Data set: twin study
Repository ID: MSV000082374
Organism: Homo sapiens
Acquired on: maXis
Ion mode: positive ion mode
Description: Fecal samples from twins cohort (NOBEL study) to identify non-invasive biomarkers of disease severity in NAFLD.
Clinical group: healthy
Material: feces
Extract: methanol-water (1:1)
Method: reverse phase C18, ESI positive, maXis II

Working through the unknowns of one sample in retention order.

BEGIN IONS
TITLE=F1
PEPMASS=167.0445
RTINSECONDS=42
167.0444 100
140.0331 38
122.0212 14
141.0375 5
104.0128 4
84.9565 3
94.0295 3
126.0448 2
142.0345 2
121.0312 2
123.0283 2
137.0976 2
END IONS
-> [M+H]+ of C7H6N2O3; best candidate, uncertain: 6-carbamoylpyridine-2-carboxylic acid, NC(=O)c1cccc(C(=O)O)n1. This scan alone may not settle the call. (p = 0.66).
Candidates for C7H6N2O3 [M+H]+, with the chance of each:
0.66 6-carbamoylpyridine-2-carboxylic acid, NC(=O)c1cccc(C(=O)O)n1
0.34 not listed
Annotated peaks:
140.0331 C6H6NO3+ (HCN lost)
167.0444 C7H7N2O3+ precursor

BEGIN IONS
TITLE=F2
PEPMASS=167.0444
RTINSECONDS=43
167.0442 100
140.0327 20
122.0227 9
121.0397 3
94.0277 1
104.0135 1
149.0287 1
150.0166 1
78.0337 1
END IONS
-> [M+H]+ of C7H6N2O3, probably 6-carbamoylpyridine-2-carboxylic acid, NC(=O)c1cccc(C(=O)O)n1. Class: Pyridines and derivatives. (p = 0.72).
Candidates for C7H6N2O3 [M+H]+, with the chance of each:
0.72 6-carbamoylpyridine-2-carboxylic acid, NC(=O)c1cccc(C(=O)O)n1
0.28 not listed
Annotated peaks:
78.0337 C5H4N+ (C2H3NO3 lost)
94.0277 C5H4NO+ (C2H3NO2 lost)
121.0397 C6H5N2O+ (CH2O2 lost)
122.0227 C6H4NO2+ (CH3NO lost)
140.0327 C6H6NO3+ (HCN lost)
167.0442 C7H7N2O3+ precursor

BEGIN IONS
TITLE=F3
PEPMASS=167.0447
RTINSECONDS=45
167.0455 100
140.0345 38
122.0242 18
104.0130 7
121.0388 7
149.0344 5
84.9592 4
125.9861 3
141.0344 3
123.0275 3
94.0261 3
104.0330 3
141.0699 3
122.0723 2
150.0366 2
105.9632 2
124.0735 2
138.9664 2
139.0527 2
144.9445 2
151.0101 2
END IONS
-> [M+H]+ of C7H6N2O3; best candidate, uncertain: 6-carbamoylpyridine-2-carboxylic acid, NC(=O)c1cccc(C(=O)O)n1. Class: Pyridines and derivatives. This scan alone may not settle the call. (p = 0.66).
Candidates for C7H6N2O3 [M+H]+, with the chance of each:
0.66 6-carbamoylpyridine-2-carboxylic acid, NC(=O)c1cccc(C(=O)O)n1
0.34 not listed
Annotated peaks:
121.0388 C6H5N2O+ (CH2O2 lost)
140.0345 C6H6NO3+ (HCN lost)
149.0344 C7H5N2O2+ (H2O lost)
167.0455 C7H7N2O3+ precursor

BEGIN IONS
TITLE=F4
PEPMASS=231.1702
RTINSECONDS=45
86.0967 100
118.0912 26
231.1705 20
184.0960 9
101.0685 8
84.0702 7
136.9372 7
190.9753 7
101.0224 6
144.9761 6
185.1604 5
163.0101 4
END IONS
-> C11H23N2O3+; most likely C11H22N2O3 as [M+H]+. No structure assigned. Class: Carboxylic acids and derivatives. (p = 0.77).
Candidates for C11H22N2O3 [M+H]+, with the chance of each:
0.20 Leucylvaline, CC(C)CC(N)C(=O)NC(C(=O)O)C(C)C
0.03 H-Ile-Val-OH, CCC(C)C(N)C(=O)NC(C(=O)O)C(C)C
0.77 not listed
Annotated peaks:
86.0967 C5H12N+
101.0224 C4H5O3+
231.1705 C11H23N2O3+ precursor

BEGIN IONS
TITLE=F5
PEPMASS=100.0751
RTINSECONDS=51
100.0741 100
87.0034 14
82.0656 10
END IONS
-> Best ion formula, uncertain: C5H10NO+. This scan alone may not settle the call.

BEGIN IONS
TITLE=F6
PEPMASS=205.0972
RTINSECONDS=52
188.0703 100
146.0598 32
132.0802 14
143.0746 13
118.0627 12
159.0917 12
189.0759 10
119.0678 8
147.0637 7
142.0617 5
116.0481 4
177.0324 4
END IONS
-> [M+H]+ of C11H12N2O2, probably Tryptophan, NC(Cc1c[nH]c2ccccc12)C(=O)O. This scan alone may not settle the call. (p = 0.87).
Candidates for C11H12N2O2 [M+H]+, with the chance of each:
0.87 Tryptophan, NC(Cc1c[nH]c2ccccc12)C(=O)O
0.13 not listed
Annotated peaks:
116.0481 C8H6N+ (C3H7NO2 lost)
132.0802 C9H10N+ (C2H3NO2 lost)
146.0598 C9H8NO+ (C2H5NO lost)
159.0917 C10H11N2+ tryptophan immonium
188.0703 C11H10NO2+ (NH3 lost)

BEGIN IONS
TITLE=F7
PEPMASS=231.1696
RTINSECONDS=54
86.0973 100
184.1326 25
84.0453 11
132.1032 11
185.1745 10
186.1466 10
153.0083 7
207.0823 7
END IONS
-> Composition C11H23N2O3+; not identified further. This scan alone may not settle the call.

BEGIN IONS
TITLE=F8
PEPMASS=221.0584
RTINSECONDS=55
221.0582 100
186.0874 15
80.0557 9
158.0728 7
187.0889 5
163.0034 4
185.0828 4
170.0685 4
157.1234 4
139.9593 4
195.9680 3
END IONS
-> Best ion formula, uncertain: C10H10ClN4+. This scan alone may not settle the call.

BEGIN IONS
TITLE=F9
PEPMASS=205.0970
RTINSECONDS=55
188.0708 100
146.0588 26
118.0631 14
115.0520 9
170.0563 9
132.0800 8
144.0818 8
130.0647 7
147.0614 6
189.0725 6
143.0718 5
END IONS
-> [M+H]+ of C11H12N2O2, probably Tryptophan, NC(Cc1c[nH]c2ccccc12)C(=O)O. Class: Indoles and derivatives. This scan alone may not settle the call. (p = 0.87).
Candidates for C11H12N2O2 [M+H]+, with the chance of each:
0.87 Tryptophan, NC(Cc1c[nH]c2ccccc12)C(=O)O
0.13 not listed
Annotated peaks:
130.0647 C9H8N+ indolylmethyl (quinolinium)
132.0800 C9H10N+ (C2H3NO2 lost)
146.0588 C9H8NO+ (C2H5NO lost)
188.0708 C11H10NO2+ (NH3 lost)

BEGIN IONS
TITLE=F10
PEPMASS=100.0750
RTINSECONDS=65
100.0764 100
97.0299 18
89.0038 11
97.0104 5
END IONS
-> Best ion formula, uncertain: C5H10NO+. This scan alone may not settle the call.

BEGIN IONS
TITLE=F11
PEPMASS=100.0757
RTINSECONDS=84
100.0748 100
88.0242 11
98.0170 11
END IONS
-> Best ion formula, uncertain: C5H10NO+.

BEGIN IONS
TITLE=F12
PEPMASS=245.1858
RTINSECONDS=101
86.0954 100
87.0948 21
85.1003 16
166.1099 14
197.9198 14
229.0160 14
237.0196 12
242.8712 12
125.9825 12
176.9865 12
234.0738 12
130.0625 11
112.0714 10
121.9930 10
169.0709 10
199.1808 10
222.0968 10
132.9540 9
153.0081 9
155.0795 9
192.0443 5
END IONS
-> Precursor loses CH2O2 to 199.1808. Fragments with one fitting formula: 86.0954 C5H12N+, 85.1003 C6H13+. Often a marker: 86.0954 (leucine or isoleucine immonium); isomers are possible. Candidate ion formulas, none certain: C12H25N2O3+, score 0.38. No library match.

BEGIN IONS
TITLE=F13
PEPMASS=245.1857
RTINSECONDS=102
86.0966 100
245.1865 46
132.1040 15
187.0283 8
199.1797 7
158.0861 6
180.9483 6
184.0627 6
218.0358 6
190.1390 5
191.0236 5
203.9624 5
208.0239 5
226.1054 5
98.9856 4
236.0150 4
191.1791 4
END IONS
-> C12H25N2O3+; most likely C12H24N2O3 as [M+H]+. No structure assigned. This scan alone may not settle the call. (p = 0.92).
Candidates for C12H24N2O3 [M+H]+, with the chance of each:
0.20 Leucylleucine, CC(C)CC(N)C(=O)NC(CC(C)C)C(=O)O
0.09 H-Leu-Ile-OH, CCC(C)C(NC(=O)C(N)CC(C)C)C(=O)O
0.71 not listed
Annotated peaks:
86.0966 C5H12N+
199.1797 C11H23N2O+ (CH2O2 lost)
245.1865 C12H25N2O3+ precursor

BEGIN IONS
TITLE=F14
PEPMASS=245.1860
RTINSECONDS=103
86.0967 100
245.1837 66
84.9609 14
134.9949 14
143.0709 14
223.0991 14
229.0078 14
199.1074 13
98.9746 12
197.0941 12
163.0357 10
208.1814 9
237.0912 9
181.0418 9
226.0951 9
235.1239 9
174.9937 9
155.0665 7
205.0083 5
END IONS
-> C12H25N2O3+; most likely C12H24N2O3 as [M+H]+. No structure assigned.

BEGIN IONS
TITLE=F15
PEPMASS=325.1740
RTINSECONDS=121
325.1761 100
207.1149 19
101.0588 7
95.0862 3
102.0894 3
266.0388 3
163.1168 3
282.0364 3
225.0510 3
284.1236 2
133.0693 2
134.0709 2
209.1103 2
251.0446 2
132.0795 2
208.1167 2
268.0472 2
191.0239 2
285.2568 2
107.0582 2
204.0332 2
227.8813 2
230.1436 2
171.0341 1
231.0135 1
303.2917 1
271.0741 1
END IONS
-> Best ion formula, uncertain: C16H25N2O5+. This scan alone may not settle the call.

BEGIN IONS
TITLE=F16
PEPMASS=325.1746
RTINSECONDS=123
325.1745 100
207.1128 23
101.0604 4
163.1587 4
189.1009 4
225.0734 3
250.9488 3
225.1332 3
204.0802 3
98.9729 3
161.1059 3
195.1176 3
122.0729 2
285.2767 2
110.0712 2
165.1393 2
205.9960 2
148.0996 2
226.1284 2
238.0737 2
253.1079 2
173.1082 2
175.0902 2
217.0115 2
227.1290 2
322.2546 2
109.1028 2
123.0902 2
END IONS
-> Best ion formula, uncertain: C16H25N2O5+. This scan alone may not settle the call. (p = 0.77).
Annotated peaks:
122.0729 C8H10O+•
123.0902 C7H11N2+
161.1059 C10H13N2+
189.1009 C11H13N2O+
207.1128 C11H15N2O2+
225.0734 C11H13O5+
325.1745 C16H25N2O5+ precursor

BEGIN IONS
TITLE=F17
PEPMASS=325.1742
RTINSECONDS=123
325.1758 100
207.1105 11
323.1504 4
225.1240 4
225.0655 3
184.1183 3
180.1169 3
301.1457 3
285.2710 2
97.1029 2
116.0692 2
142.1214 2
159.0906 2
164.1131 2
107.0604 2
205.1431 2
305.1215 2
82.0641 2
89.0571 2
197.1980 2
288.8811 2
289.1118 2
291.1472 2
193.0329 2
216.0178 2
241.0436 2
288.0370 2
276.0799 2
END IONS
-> Best ion formula, uncertain: C16H25N2O5+. This scan alone may not settle the call.

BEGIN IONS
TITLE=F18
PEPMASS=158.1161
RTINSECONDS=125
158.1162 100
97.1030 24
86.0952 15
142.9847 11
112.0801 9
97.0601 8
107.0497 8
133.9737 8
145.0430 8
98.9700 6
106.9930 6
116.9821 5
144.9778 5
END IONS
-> Fragments with one fitting formula: 86.0952 C5H12N+. Often a marker: 86.0952 (leucine or isoleucine immonium); isomers are possible. No confident formula. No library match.

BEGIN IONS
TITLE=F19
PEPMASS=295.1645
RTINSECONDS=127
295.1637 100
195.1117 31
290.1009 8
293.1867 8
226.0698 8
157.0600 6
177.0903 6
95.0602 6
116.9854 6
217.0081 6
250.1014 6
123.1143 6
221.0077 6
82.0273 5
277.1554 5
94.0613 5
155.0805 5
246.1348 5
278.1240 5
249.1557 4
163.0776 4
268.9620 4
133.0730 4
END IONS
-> C15H23N2O4+; most likely C15H22N2O4 as [M+H]+. No structure assigned.
